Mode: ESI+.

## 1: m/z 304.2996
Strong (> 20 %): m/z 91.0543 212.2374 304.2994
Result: [M]+ of C21H38N; a weak lead is Benzododecinium, CCCCCCCCCCCC[N+](C)(C)Cc1ccccc1 or something close to it. Likely class: Benzene and substituted derivatives. Confidence 0.63. tR 5.1 min.
Chance of each structure for C21H38N [M]+: 0.63 Benzododecinium, CCCCCCCCCCCC[N+](C)(C)Cc1ccccc1; 0.37 something else

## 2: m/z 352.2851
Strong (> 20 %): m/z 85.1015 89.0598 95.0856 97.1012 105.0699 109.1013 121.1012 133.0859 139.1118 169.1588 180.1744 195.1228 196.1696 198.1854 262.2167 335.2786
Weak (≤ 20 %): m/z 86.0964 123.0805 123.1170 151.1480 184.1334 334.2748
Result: Mass differences fit H2O to 334.2748. Ion C21H38NO3+, likely [M+H]+ of C21H37NO3; structure open. Confidence 0.75. tR 5.1 min.

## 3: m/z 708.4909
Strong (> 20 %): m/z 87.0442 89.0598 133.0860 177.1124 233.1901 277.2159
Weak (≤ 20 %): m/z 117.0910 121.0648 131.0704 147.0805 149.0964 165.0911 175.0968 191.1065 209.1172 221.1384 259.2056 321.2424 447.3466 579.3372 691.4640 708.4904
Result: Mass differences fit NH3 to 691.4640. [M+NH4]+ of C36H66O12; best candidate, uncertain: Octoxynol-11, CC(C)(C)CC(C)(C)c1ccc(OCCOCCOCCOCCOCCOCCOCCOCCOCCOCCOCCO)cc1. Likely class: Benzene and substituted derivatives. Confidence 0.63. tR 5.2 min.
Chance of each structure for C36H66O12 [M+NH4]+: 0.63 Octoxynol-11, CC(C)(C)CC(C)(C)c1ccc(OCCOCCOCCOCCOCCOCCOCCOCCOCCOCCOCCO)cc1; 0.03 CCCCCCCCc1ccc(OCCOCCOCCOCCOCCOCCOCCOCCOCCOCCOCCO)cc1; 0.34 something else

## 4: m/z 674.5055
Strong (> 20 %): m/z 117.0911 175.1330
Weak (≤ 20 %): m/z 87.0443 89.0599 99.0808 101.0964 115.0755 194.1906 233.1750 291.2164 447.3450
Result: Main product ions: 233.1750 C12H25O4+, 175.1330 C9H19O3+, 117.0911 C6H13O2+, 115.0755 C6H11O2+. [M+NH4]+ of C33H68O12, probably PPG (11), CC(O)COC(C)COC(C)COC(C)COC(C)COC(C)COC(C)COC(C)COC(C)COC(C)COC(C)CO. Likely class: Organooxygen compounds. Confidence 0.71. tR 4.8 min.
Chance of each structure for C33H68O12 [M+NH4]+: 0.71 PPG (11), CC(O)COC(C)COC(C)COC(C)COC(C)COC(C)COC(C)COC(C)COC(C)COC(C)COC(C)CO; 0.29 something else

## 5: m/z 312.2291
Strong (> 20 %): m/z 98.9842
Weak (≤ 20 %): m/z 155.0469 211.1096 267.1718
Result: Assigned ions: 211.1096 C8H20O4P+, 155.0469 C4H12O4P+, 98.9842 H4O4P+. Ion C14H35NO4P+, likely [M+NH4]+ of C14H31O4P; structure open. Likely class: Organic phosphoric acids and derivatives. Confidence 0.72. tR 5.2 min.
Chance of each structure for C14H31O4P [M+NH4]+: 0.11 dibutyl hexyl phosphate, CCCCCCOP(=O)(OCCCC)OCCCC; 0.04 butyl ethyl octyl phosphate, CCCCCCCCOP(=O)(OCC)OCCCC; 0.85 something else

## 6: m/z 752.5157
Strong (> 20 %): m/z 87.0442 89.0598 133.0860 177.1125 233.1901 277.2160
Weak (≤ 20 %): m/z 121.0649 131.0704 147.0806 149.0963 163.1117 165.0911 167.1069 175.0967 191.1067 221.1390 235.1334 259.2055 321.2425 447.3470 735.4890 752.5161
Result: [M+NH4]+ of C38H70O13; best candidate, uncertain: CC(C)(C)CC(C)(C)c1ccc(OCCOCCOCCOCCOCCOCCOCCOCCOCCOCCOCCOCCO)cc1. Likely class: Benzene and substituted derivatives. Confidence 0.59. tR 5.2 min.
Chance of each structure for C38H70O13 [M+NH4]+: 0.59 CC(C)(C)CC(C)(C)c1ccc(OCCOCCOCCOCCOCCOCCOCCOCCOCCOCCOCCOCCO)cc1; 0.08 CCCCCCCCc1ccc(OCCOCCOCCOCCOCCOCCOCCOCCOCCOCCOCCOCCO)cc1; 0.33 something else

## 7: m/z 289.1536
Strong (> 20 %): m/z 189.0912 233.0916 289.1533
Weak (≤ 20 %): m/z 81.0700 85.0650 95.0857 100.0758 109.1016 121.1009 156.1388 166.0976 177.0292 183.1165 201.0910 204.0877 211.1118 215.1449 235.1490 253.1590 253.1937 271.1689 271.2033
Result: Probably not a sample metabolite as such: calcium adduct ion, CaC10H28NO4Na+. Confidence 0.50. tR 5.2 min.

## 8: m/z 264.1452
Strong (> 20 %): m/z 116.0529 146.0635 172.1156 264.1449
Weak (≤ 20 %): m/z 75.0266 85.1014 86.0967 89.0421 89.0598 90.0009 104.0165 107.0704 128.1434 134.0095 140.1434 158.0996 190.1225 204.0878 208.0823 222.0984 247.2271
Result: Mass differences fit C3H6 to 222.0984. Low-mass fragments fit 140.1434 C9H18N+, 107.0704 C4H11O3+, 85.1014 C6H13+. Tentative formulas, best first: C12H26NOS2+ (score 0.16, explains 87%). tR 5.1 min.

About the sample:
Sample origin: Amycolatopsis
MS platform: Q-Exactive
Study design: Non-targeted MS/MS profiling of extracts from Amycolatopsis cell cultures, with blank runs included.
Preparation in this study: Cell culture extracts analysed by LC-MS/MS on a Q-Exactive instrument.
Method: Q-Exactive LC-MS/MS
Material: cell culture extract
Project: Amycolatopsis Extracts
Tags: Amycolatopsis, LC-MS/MS, extracts
